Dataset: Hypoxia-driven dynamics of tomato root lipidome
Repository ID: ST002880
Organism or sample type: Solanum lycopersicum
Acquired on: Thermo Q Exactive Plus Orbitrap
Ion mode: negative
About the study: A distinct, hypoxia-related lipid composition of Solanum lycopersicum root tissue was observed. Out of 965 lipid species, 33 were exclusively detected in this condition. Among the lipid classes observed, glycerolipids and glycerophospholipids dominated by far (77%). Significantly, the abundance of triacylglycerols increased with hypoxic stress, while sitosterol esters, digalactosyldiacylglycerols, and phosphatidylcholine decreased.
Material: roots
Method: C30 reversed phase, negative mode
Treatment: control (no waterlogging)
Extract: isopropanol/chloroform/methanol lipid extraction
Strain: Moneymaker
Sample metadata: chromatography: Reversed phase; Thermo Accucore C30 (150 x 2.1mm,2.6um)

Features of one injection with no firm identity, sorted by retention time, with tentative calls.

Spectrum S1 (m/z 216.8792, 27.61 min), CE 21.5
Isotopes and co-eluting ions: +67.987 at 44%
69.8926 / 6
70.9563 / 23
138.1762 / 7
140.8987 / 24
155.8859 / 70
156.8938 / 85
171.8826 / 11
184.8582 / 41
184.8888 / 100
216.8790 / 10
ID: Likely inorganic or metal-containing ion.

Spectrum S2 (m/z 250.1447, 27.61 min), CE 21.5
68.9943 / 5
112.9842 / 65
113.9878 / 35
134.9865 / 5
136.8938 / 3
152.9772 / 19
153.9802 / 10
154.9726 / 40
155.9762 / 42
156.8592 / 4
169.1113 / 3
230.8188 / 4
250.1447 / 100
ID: Likely inorganic or metal-containing ion. The spectrum may be mixed.

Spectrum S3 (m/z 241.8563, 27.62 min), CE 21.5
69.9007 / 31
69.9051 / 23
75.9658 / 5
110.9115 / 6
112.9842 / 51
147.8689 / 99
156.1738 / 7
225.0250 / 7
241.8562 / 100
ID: Likely inorganic or metal-containing ion.

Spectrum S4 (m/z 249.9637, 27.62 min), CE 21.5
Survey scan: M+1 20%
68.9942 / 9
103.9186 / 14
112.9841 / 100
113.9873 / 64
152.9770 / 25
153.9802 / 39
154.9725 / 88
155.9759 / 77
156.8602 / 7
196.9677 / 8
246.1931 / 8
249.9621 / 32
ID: Likely inorganic or metal-containing ion.

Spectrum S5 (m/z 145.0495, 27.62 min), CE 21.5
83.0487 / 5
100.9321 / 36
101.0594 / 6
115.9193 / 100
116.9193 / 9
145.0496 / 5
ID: Likely inorganic or metal-containing ion. The spectrum may be mixed.

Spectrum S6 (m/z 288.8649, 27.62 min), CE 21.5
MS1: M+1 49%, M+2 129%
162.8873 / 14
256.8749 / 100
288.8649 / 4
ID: Likely inorganic or metal-containing ion. This scan alone may not settle the call.

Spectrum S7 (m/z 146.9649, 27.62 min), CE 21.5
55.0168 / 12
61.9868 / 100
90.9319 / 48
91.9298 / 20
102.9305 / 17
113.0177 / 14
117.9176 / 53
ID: Likely inorganic or metal-containing ion. The spectrum may be mixed.

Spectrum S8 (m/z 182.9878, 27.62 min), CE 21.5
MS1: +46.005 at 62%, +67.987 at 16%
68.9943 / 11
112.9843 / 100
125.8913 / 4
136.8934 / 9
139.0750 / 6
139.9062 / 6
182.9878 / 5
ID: Likely inorganic or metal-containing ion. This scan alone may not settle the call.
